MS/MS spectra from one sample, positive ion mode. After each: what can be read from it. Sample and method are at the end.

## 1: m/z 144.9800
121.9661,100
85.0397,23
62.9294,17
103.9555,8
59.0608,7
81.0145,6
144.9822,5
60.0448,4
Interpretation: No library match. No formula scored well. It comes off at 270 s.

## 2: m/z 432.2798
89.0597,100 [C4H9O2+ (piece *CCOCCO)]
133.0860,69 [C6H13O3+ (piece *CCOCCOCCO)]
80.9480,30
177.1126,20 [C8H17O4+ (piece *CCOCCOCCOCCO)]
415.2546,15 [C18H39O10+ (loss of NH3)]
119.0858,12 [C9H11+]
82.9452,6
Interpretation: Likely Nonaethylene glycol, OCCOCCOCCOCCOCCOCCOCCOCCOCCO (C18H38O10, [M+NH4]+). It comes off at 273 s.
Ranked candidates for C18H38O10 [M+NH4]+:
- Nonaethylene glycol, OCCOCCOCCOCCOCCOCCOCCOCCOCCO, p=0.85
- other, p=0.15

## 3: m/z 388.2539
89.0597,100 [C4H9O2+ (piece *CCOCCO)]
133.0859,67 [C6H13O3+ (piece *CCOCCOCCO)]
371.2263,25 [C16H35O9+ (loss of NH3)]
177.1118,16 [C8H17O4+ (piece *CCOCCOCCOCCO)]
80.9481,14
87.0442,5 [C4H7O2+]
Interpretation: Likely Octaethylene glycol, OCCOCCOCCOCCOCCOCCOCCOCCO (C16H34O9, [M+NH4]+). It comes off at 263 s.
Ranked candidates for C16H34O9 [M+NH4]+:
- Octaethylene glycol, OCCOCCOCCOCCOCCOCCOCCOCCO, p=0.90
- other, p=0.10

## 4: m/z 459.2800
89.0597,100 [C4H9O2+]
133.0858,56 [C6H13O3+]
73.0287,23 [C3H5O2+]
80.9480,15
177.1118,10 [C8H17O4+]
87.0441,6 [C4H7O2+]
459.2799,6 [precursor]
Interpretation: Tentatively decaethylene glycol, OCCOCCOCCOCCOCCOCCOCCOCCOCCOCCO (C20H42O11, [M+H]+). It comes off at 261 s.
Ranked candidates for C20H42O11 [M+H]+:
- decaethylene glycol, OCCOCCOCCOCCOCCOCCOCCOCCOCCOCCO, p=0.66
- other, p=0.34

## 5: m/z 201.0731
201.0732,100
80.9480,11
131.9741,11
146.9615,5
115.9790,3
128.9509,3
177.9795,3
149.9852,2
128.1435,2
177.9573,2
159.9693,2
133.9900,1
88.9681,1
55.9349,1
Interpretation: Likely inorganic or metal-containing ion. It comes off at 258 s.

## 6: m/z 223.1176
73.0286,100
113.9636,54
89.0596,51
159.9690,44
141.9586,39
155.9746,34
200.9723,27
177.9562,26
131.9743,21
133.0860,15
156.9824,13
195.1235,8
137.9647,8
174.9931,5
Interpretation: Tentatively 2-[2-[2-(2-hydroxyethoxy)ethoxy]ethoxy]ethyl formate, O=COCCOCCOCCOCCO (C9H18O6, [M+H]+). Some main peaks are unassigned, so the spectrum may be mixed. It comes off at 259 s.

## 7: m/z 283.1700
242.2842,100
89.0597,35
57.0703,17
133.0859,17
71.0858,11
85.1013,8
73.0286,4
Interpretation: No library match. No formula scored well. By mass alone: 133.0859 C6H13O3+, 89.0597 C4H9O2+, 85.1013 C6H13+, 71.0858 C5H11+, 57.0703 C4H9+. Possible markers: 133.0859 (polyethylene glycol unit), 89.0597 (polyethylene glycol unit). It comes off at 268 s.

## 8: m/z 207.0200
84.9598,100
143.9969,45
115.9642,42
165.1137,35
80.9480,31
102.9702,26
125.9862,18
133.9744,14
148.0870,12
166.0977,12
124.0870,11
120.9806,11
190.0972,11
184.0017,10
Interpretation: Probably not a sample metabolite as such: calcium adduct ion, CaC8H9NO3+. It comes off at 277 s.

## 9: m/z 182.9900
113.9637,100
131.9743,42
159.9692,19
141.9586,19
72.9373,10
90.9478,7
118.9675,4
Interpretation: Likely inorganic or metal-containing ion. It comes off at 276 s.

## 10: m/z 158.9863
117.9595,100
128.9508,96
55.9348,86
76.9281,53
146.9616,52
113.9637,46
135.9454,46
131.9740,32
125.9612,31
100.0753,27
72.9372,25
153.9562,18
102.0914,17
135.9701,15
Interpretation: Likely inorganic or metal-containing ion. It comes off at 269 s.

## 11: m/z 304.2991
304.2993,100 [precursor]
91.0542,51 [C7H7+]
212.2371,26 [C14H30N+ (loss of C7H8)]
58.0656,20 [C3H8N+]
101.0712,6
80.9480,3
90.9764,2
84.9596,2
Interpretation: [M]+ of C21H38N; probably Benzododecinium, CCCCCCCCCCCC[N+](C)(C)Cc1ccccc1 or a near isomer. It comes off at 267 s.
Ranked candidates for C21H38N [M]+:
- Benzododecinium, CCCCCCCCCCCC[N+](C)(C)Cc1ccccc1, p=0.73
- other, p=0.27

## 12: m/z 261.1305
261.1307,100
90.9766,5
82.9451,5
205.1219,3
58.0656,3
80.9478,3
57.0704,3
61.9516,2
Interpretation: The ion is C10H22NaO6+. This ion alone may not settle the call. It comes off at 273 s.

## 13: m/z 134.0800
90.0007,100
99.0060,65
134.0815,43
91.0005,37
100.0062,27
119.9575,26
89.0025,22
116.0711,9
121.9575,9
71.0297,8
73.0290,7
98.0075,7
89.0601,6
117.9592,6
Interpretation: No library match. No formula scored well. By mass alone: 116.0711 C5H10NO2+, 89.0601 C4H9O2+, 73.0290 C3H5O2+. It comes off at 268 s.

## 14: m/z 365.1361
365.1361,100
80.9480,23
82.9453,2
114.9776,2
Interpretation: Ion formula probably C20H22NaO5+. A better scan would help confirm this. It comes off at 272 s.

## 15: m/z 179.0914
73.0287,100 [C3H5O2+]
56.9652,17
89.0597,11 [C4H9O2+ (loss of C3H6O3)]
116.0018,7
97.9912,7
155.9746,7
119.0491,7
113.9638,5
Interpretation: Ion formula probably C7H15O5+. It comes off at 266 s.
Ranked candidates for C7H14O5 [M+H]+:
- 2-[2-(2-hydroxyethoxy)ethoxy]ethyl formate, O=COCCOCCOCCO, p=0.40
- other, p=0.60

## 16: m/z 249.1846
249.1847,100 [precursor]
193.1223,64 [C12H17O2+ (loss of C4H8)]
57.0704,14 [C4H9+]
80.9480,11
162.0429,11
137.0598,10 [C8H9O2+]
124.0867,6
194.1255,4
125.0903,4
Interpretation: Tentatively 3',5'-Bis(tert-butyl)-4'-hydroxyacetophenone, CC(=O)c1cc(C(C)(C)C)c(O)c(C(C)(C)C)c1 (C16H24O2, [M+H]+). It comes off at 264 s.
Ranked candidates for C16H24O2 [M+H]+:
- 3',5'-Bis(tert-butyl)-4'-hydroxyacetophenone, CC(=O)c1cc(C(C)(C)C)c(O)c(C(C)(C)C)c1, p=0.70
- methyl 3,5-ditert-butylbenzoate, COC(=O)c1cc(C(C)(C)C)cc(C(C)(C)C)c1, p=0.06
- 3,5-ditert-butyl-2-methoxybenzaldehyde, COc1c(C=O)cc(C(C)(C)C)cc1C(C)(C)C, p=0.04
- other, p=0.20

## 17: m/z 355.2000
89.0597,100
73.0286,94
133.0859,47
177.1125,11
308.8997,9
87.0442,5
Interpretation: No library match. Candidate ion formulas, none certain: C17H33NaO4P+ (score 0.22, explains 70%). By mass alone: 133.0859 C6H13O3+, 89.0597 C4H9O2+, 73.0286 C3H5O2+. Possible markers: 133.0859 (polyethylene glycol unit), 89.0597 (polyethylene glycol unit). It comes off at 259 s.

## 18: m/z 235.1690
235.1690,100 [precursor]
179.1067,26 [C11H15O2+ (piece *c1cc(C=O)cc(C(C)(C)C)c1O)]
57.0702,16 [C4H9+ (piece *C(C)(C)C)]
211.9401,2
83.0216,1
193.9305,1
180.1730,1
87.0439,1 [C4H7O2+]
123.0439,1 [C7H7O2+]
Interpretation: Likely 3,5-Ditert-butyl-4-hydroxybenzaldehyde, CC(C)(C)c1cc(C=O)cc(C(C)(C)C)c1O (C15H22O2, [M+H]+). It comes off at 262 s.
Ranked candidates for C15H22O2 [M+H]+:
- 3,5-Ditert-butyl-4-hydroxybenzaldehyde, CC(C)(C)c1cc(C=O)cc(C(C)(C)C)c1O, p=0.87
- 3,5-Di-tert-butylsalicylaldehyde, CC(C)(C)c1cc(C=O)c(O)c(C(C)(C)C)c1, p=0.06
- other, p=0.07

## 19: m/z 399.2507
199.0730,100 [C6H16O5P+]
57.0703,89 [C4H9+]
89.0597,80 [C4H9O2+]
73.0287,79 [C3H5O2+]
101.0960,44 [C6H13O+]
133.0860,40 [C6H13O3+]
83.0857,32 [C6H11+]
55.0547,32 [C4H7+]
299.1614,31 [C12H28O6P+]
143.0104,19 [C2H8O5P+]
98.9838,14 [H4O4P+]
80.9480,10
177.1125,8 [C8H17O4+]
59.0497,8 [C3H7O+]
Interpretation: Tentatively Tri(butoxyethyl)phosphate, CCCCOCCOP(=O)(OCCOCCCC)OCCOCCCC (C18H39O7P, [M+H]+). A better scan would help confirm this. It comes off at 272 s.
Ranked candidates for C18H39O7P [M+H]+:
- Tri(butoxyethyl)phosphate, CCCCOCCOP(=O)(OCCOCCCC)OCCOCCCC, p=0.60
- tris[2-(2-methylpropoxy)ethyl] phosphate, CC(C)COCCOP(=O)(OCCOCC(C)C)OCCOCC(C)C, p=0.03
- other, p=0.37

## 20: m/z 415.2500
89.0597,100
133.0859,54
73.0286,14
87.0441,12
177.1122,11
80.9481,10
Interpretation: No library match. Candidate ion formulas, none certain: C22H39O5S+ (score 0.40, explains 71%). By mass alone: 133.0859 C6H13O3+, 89.0597 C4H9O2+, 87.0441 C4H7O2+, 73.0286 C3H5O2+. Possible markers: 133.0859 (polyethylene glycol unit), 89.0597 (polyethylene glycol unit). It comes off at 271 s.

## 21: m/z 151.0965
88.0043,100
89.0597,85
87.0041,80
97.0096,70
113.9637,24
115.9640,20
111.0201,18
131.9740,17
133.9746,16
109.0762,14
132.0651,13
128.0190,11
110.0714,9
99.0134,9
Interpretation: The ion is C6H15O4+. Some main peaks are unassigned, so the spectrum may be mixed. It comes off at 274 s.

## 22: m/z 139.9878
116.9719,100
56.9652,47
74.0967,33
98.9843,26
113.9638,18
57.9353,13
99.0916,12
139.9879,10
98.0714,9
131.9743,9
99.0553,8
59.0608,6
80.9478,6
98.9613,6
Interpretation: Likely inorganic or metal-containing ion. It comes off at 276 s.

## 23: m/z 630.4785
89.0598,100 [C4H9O2+]
133.0860,64 [C6H13O3+]
80.9481,29
57.0704,16 [C4H9+]
71.0859,14 [C5H11+]
177.1115,12 [C8H17O4+]
85.1012,11 [C6H13+]
73.0653,9 [C4H9O+]
600.0915,8
93.0238,7
82.9449,7
96.0397,7
Interpretation: [M+NH4]+ of C31H64O11; a weak lead is CCCCCCCCCCCOCCOCCOCCOCCOCCOCCOCCOCCOCCOCCO or something close to it. It comes off at 277 s.
Ranked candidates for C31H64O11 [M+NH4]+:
- CCCCCCCCCCCOCCOCCOCCOCCOCCOCCOCCOCCOCCOCCO, p=0.58
- other, p=0.42

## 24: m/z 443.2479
73.0286,100 [C3H5O2+]
89.0597,75 [C4H9O2+]
133.0860,40 [C6H13O3+]
80.9482,19
177.1124,6 [C8H17O4+]
Interpretation: C19H39O11+; most likely C19H38O11 as [M+H]+. No structure assigned. It comes off at 263 s.
Ranked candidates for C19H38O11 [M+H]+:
- O=COCCOCCOCCOCCOCCOCCOCCOCCOCCO (in silico), p=0.17
- O=C(O)CCOCCOCCOCCOCCOCCOCCOCCOCCO, p=0.05
- other, p=0.78

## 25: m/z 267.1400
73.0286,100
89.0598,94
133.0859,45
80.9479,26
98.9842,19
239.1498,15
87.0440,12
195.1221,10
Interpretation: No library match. No formula scored well. By mass alone: 89.0598 C4H9O2+, 87.0440 C4H7O2+, 73.0286 C3H5O2+. Possible markers: 89.0598 (polyethylene glycol unit). It comes off at 272 s.

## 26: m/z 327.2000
89.0597,100 [C4H9O2+ (piece *CCOCCO)]
133.0859,57 [C6H13O3+ (piece *CCOCCOCCO)]
73.0287,19 [C3H5O2+]
80.9479,13
283.1738,12
177.1121,11 [C8H17O4+ (piece *CCOCCOCCOCCO)]
87.0441,10 [C4H7O2+]
82.9451,5
233.0362,4
Interpretation: Likely heptaethylene glycol, OCCOCCOCCOCCOCCOCCOCCO (C14H30O8, [M+H]+). It comes off at 260 s.
Ranked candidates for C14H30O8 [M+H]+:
- heptaethylene glycol, OCCOCCOCCOCCOCCOCCOCCO, p=0.73
- other, p=0.27

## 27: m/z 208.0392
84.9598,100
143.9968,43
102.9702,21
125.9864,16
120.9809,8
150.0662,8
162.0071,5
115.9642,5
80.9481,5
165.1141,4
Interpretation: Probably not a sample metabolite as such: calcium adduct ion, CaC7H10N3O2+. It comes off at 265 s.

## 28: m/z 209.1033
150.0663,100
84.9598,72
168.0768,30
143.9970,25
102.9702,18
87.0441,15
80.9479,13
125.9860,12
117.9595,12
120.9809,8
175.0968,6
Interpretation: Ion formula probably C9H13N4O2+. This ion alone may not settle the call. Some main peaks are unassigned, so the spectrum may be mixed. It comes off at 269 s.

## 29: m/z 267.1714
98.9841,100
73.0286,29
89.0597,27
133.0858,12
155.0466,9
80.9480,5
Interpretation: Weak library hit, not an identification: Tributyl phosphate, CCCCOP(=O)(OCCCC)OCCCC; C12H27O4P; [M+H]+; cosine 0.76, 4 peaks. Candidate ion formulas, none certain: C12H28O4P+ (score 0.72, explains 80%). If right, neutral C12H27O4P, [M+H]+. Under C12H28O4P+: assigned ions: 155.0466 C4H12O4P+, 98.9841 H4O4P+. It comes off at 260 s.

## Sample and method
Mass spectrometer: Q Exactive
Sample: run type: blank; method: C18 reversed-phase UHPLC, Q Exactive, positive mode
Title: EMP 500 Metabolomics
Accession: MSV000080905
